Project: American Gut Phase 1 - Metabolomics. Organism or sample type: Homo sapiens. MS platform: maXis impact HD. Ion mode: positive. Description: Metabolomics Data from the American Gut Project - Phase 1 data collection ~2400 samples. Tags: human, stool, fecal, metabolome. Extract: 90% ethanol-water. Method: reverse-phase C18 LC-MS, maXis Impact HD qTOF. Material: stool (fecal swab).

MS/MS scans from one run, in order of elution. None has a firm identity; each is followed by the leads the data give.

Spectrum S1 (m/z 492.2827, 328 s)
{"mz": [492.277,449.149,444.144,421.131,420.190,419.174,416.249,415.235,415.192,377.199,233.192,215.184,193.161,176.154,175.149,133.102,125.000,121.099,120.091,119.087,111.080,95.085], "rel_int": [6,4,11,4,6,4,10,25,6,5,4,4,5,9,100,14,4,4,5,9,4,7], "assignment": ["","","","","C18H30NO10+","","C17H38NO10+","C21H35O8+","","C21H29O6+","C16H25O+","","C13H21O+","","C13H19+","","","","","C9H11+","C7H11O+","C7H11+"]}
What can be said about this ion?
Best ion formula, uncertain: C23H42NO10+.

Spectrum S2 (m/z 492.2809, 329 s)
{"mz": [446.150,444.149,443.191,421.137,419.175,416.229,415.234,385.120,383.159,375.212,355.206,353.233,239.197,236.174,184.075,176.154,175.149,147.117,134.104,133.103,119.088,104.110], "rel_int": [4,4,4,5,6,7,64,4,6,4,10,6,4,4,9,8,100,5,5,11,17,6], "assignment": ["","","","","","C20H34NO8+","C21H35O8+","","","","","C20H33O5+","","","C12H10NO+","","C13H19+","C11H15+","","","C9H11+",""]}
What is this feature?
Ion C23H42NO10+, likely [M+NH4]+ of C23H38O10; structure open. Class: Carboxylic acids and derivatives.
Possible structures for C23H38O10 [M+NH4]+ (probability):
  9% (4,6,7,9-tetraacetyloxy-5-propyldecan-2-yl) acetate, CCCC(C(CC(C)OC(C)=O)OC(C)=O)C(OC(C)=O)C(CC(C)OC(C)=O)OC(C)=O
  5% CCCC(CC(CC(CC(CC(C)OC(C)=O)OC(C)=O)OC(C)=O)OC(C)=O)OC(C)=O (in silico)
  86% not listed

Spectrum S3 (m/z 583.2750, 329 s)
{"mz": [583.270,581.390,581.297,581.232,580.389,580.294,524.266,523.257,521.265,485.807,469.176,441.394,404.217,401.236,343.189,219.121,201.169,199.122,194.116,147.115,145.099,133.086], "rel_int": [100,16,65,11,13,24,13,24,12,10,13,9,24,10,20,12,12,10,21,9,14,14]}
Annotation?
Best ion formula, uncertain: C27H44NaO12+. A better scan would help confirm this.

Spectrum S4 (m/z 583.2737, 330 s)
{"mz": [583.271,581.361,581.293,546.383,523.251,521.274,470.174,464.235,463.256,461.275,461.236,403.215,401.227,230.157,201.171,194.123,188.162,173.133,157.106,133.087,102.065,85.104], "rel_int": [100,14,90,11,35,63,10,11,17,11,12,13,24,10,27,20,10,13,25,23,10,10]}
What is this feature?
Best ion formula, uncertain: C27H44NaO12+. A better scan would help confirm this.

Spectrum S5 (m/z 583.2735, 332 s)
{"mz": [583.276,581.298,581.233,524.256,523.255,522.272,521.271,463.235,461.931,461.243,401.227,343.194,327.233,281.183,251.118,245.132,232.132,201.164,177.112,159.119,102.071,90.067], "rel_int": [100,96,8,13,25,14,21,17,7,13,7,8,6,9,6,6,9,12,6,11,7,6], "assignment": ["C27H44NaO12+ (precursor)","","","","C25H40NaO10+","","C26H42NaO9+","","","C22H37O10+","","","","","","","","","C8H17O4+","C12H15+","",""]}
What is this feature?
Best ion formula, uncertain: C27H44NaO12+. A better scan would help confirm this.

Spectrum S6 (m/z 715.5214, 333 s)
{"mz": [715.523,713.322,705.913,566.120,548.327,372.159,371.166,357.214,349.255,315.198,291.217,276.218,234.175,233.177,233.085,211.145,176.137,175.134,133.088,118.096,117.092,115.073], "rel_int": [22,33,19,11,9,12,66,11,10,18,11,10,14,35,9,10,10,81,12,17,100,20], "assignment": ["C36H75O13+ (precursor)","","","","","","","C15H33O9+","C25H33O+","C20H27O3+","C15H31O5+","","","C12H25O4+","","","","C9H19O3+","","","C6H13O2+",""]}
Annotation?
Best ion formula, uncertain: C36H75O13+.
Possible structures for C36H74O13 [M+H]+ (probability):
  30% PPG (12), CC(O)COC(C)COC(C)COC(C)COC(C)COC(C)COC(C)COC(C)COC(C)COC(C)COC(C)COC(C)CO
  18% OCCCOCCCOCCCOCCCOCCCOCCCOCCCOCCCOCCCOCCCOCCCOCCCO
  8% COCCOCCCOCCCOCCCOCCCOCCCOCCCOCCCOCCCOCCCOCCCOCCCO
  44% not listed

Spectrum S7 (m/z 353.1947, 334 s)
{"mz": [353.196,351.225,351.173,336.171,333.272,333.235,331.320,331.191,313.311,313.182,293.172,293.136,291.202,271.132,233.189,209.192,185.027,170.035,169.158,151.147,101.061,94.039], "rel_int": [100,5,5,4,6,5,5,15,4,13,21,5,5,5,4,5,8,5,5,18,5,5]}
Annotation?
Best ion formula, uncertain: C17H30NaO6+. A better scan would help confirm this.

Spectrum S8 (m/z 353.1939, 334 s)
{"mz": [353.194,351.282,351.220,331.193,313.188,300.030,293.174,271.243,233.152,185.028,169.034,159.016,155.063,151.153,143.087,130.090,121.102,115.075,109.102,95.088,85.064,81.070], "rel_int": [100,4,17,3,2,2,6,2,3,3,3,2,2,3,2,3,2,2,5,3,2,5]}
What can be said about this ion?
Best ion formula, uncertain: C17H30NaO6+. A better scan would help confirm this.

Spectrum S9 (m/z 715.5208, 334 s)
{"mz": [715.513,713.322,712.151,653.303,646.667,405.175,371.167,353.189,343.226,309.194,297.199,291.214,233.177,215.112,177.137,175.133,165.089,144.079,135.124,118.104,117.091,115.079], "rel_int": [12,15,12,11,12,9,46,9,11,10,11,15,39,9,9,34,12,12,10,9,100,9], "assignment": ["","","","","","","","","C22H31O3+","C14H29O7+","","C22H27+","C12H25O4+","","","C9H19O3+","","","","","C6H13O2+",""]}
Which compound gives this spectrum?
Best ion formula, uncertain: C36H75O13+.
Possible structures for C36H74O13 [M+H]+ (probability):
  30% PPG (12), CC(O)COC(C)COC(C)COC(C)COC(C)COC(C)COC(C)COC(C)COC(C)COC(C)COC(C)COC(C)CO
  11% OCCCOCCCOCCCOCCCOCCCOCCCOCCCOCCCOCCCOCCCOCCCOCCCO
  6% COCCOCCCOCCCOCCCOCCCOCCCOCCCOCCCOCCCOCCCOCCCOCCCO
  53% not listed

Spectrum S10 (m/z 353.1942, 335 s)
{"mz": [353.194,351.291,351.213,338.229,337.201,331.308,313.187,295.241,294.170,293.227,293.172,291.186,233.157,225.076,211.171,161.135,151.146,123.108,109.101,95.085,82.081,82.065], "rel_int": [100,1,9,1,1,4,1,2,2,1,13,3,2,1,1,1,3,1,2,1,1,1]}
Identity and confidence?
Best ion formula, uncertain: C17H30NaO6+.

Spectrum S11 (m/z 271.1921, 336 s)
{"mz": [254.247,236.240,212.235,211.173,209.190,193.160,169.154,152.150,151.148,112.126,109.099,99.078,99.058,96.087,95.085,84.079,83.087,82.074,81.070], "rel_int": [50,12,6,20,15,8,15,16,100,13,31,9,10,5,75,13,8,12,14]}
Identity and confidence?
Precursor loses C2H4O2 to 211.173. Small ions: 83.087 C6H11+, 81.070 C6H9+.

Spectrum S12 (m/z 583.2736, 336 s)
{"mz": [583.272,581.292,525.252,524.248,523.250,521.273,464.231,463.229,461.248,403.255,403.217,401.233,401.200,381.238,343.188,201.165,199.170,145.101,144.092,125.094,119.087,79.057], "rel_int": [100,44,6,9,26,16,6,15,6,5,4,7,4,4,4,27,13,4,4,4,4,4], "assignment": ["C27H44NaO12+ (precursor)","","","","C25H40NaO10+","C26H42NaO9+","","C23H36NaO8+","","","C16H35O11+","","C16H33O11+","","C19H28NaO4+","C15H21+","C12H23O2+","","","C6H14NaO+","C9H11+",""]}
What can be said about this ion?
Best ion formula, uncertain: C27H44NaO12+. A better scan would help confirm this.

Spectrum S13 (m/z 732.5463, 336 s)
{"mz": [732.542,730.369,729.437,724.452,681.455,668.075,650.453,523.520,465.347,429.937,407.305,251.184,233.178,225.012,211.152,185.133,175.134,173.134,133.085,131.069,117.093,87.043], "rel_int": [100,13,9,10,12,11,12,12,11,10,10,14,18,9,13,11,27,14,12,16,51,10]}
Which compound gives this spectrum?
No confident match or formula.

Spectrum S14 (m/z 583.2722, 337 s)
{"mz": [583.272,581.295,569.392,524.279,523.255,521.269,479.223,463.232,404.209,403.209,401.232,343.192,227.186,202.172,201.166,199.170,159.120,145.103,133.087,119.085,117.070,89.060], "rel_int": [100,18,7,2,13,5,2,5,3,4,3,5,2,5,14,22,2,3,2,2,4,2], "assignment": ["C27H44NaO12+ (precursor)","","","","C25H40NaO10+","","","","","C21H32NaO6+","","C19H28NaO4+","","","C15H21+","C12H23O2+","","C11H13+","","","","C4H9O2+"]}
Which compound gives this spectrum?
Best ion formula, uncertain: C27H44NaO12+.

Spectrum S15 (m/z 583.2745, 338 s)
{"mz": [583.274,581.295,569.387,524.256,523.253,521.272,503.275,464.236,463.226,404.217,343.188,202.169,201.166,200.173,199.170,177.113,159.121,145.104,133.086,131.084,89.061,81.069], "rel_int": [100,13,13,3,15,6,4,3,13,3,5,5,21,7,66,3,3,5,7,3,4,3], "assignment": ["C27H44NaO12+ (precursor)","","","","C25H40NaO10+","C26H42NaO9+","","","","","C19H28NaO4+","","C15H21+","","C12H23O2+","C8H17O4+","","","","","C4H9O2+",""]}
Which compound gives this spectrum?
Best ion formula, uncertain: C27H44NaO12+.

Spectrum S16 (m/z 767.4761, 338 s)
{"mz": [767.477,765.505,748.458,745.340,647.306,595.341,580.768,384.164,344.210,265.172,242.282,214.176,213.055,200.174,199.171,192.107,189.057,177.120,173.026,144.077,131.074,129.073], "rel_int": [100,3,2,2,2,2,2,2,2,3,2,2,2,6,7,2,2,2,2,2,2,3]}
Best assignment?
Best ion formula, uncertain: C36H72NaO15+. A better scan would help confirm this.

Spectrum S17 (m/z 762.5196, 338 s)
{"mz": [762.520,755.917,753.435,746.516,745.496,743.494,705.402,655.812,597.307,571.116,517.034,456.546,385.227,383.163,377.272,304.172,243.199,200.176,199.171,133.086,103.078,89.060], "rel_int": [62,4,5,4,4,6,4,4,4,5,4,4,4,5,5,4,5,11,100,21,4,9], "assignment": ["C36H76NO15+ (precursor)","","","","","","","","","","","","","","C23H37O4+","C21H22NO+","","","C12H23O2+","","","C4H9O2+"]}
Which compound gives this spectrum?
Tentatively CCCCCCCCCC(=O)OCCOCCOCCOCCOCCOCCOCCOCCOCCOCCOCCOCCOCCO (C36H72O15, [M+NH4]+). A better scan would help confirm this.
Possible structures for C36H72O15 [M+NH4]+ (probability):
  56% CCCCCCCCCC(=O)OCCOCCOCCOCCOCCOCCOCCOCCOCCOCCOCCOCCOCCO
  44% not listed

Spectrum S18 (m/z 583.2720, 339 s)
{"mz": [583.272,581.297,570.394,569.386,524.257,523.254,522.282,463.228,461.253,403.210,343.188,261.194,202.168,201.165,200.177,199.171,177.117,145.105,131.087,119.086,117.070,89.060], "rel_int": [77,13,3,14,7,18,3,10,4,5,5,3,7,27,13,100,3,5,3,3,5,11], "assignment": ["C27H44NaO12+ (precursor)","","","","","C25H40NaO10+","","","","C21H32NaO6+","C19H28NaO4+","","","C15H21+","","C12H23O2+","","","","","C9H9+","C4H9O2+"]}
Identity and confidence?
Best ion formula, uncertain: C27H44NaO12+.

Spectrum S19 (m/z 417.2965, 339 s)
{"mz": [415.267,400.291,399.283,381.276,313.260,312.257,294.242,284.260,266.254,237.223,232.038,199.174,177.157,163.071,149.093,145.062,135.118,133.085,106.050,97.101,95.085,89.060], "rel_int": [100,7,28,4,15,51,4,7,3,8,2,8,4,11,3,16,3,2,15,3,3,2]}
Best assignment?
Ion C21H41N2O6+, likely [M+H]+ of C21H40N2O6; structure open.

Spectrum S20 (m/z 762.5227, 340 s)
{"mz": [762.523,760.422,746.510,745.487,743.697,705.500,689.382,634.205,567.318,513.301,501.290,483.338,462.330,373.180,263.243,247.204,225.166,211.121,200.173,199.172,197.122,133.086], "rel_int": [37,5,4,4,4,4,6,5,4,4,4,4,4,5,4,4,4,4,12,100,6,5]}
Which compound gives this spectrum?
Best ion formula, uncertain: C36H76NO15+. A better scan would help confirm this. Much of the strong signal is not assigned to this ion.

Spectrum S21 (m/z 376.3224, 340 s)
{"mz": [376.319,359.312,358.314,342.288,341.288,323.276,248.205,245.182,244.213,239.246,233.192,213.164,212.166,205.159,191.146,189.163,178.130,177.126,168.139,163.145,149.133,135.120], "rel_int": [36,43,100,10,17,24,10,9,9,12,11,9,10,14,11,12,12,25,13,18,14,21], "assignment": ["","","C24H40NO+","","C24H37O+","C24H35+","","","","","C16H25O+","","C12H22NO2+","C14H21O+","","C14H21+","","","C10H18NO+","","C11H17+",""]}
Which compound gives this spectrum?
Tentatively CC(CCC(N)=O)C1CCC2C3CCC4CC(O)CCC4(C)C3CCC12C (C24H41NO2, [M+H]+).
Possible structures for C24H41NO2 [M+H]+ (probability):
  64% CC(CCC(N)=O)C1CCC2C3CCC4CC(O)CCC4(C)C3CCC12C
  7% CC(CCC(N)=O)C1CCC2C3C(O)CC4CCCCC4(C)C3CCC12C
  3% CC(O)C1CCC2C3CCC4CC(CCC(N)=O)CCC4(C)C3CCC12C
  26% not listed

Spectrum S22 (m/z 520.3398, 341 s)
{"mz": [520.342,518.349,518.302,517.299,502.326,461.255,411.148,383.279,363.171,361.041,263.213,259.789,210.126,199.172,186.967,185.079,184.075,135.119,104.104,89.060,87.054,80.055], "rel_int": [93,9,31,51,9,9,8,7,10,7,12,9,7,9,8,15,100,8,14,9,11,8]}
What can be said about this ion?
Tentatively the lipid LPC 18:2 (C26H50NO7P, [M+H]+).
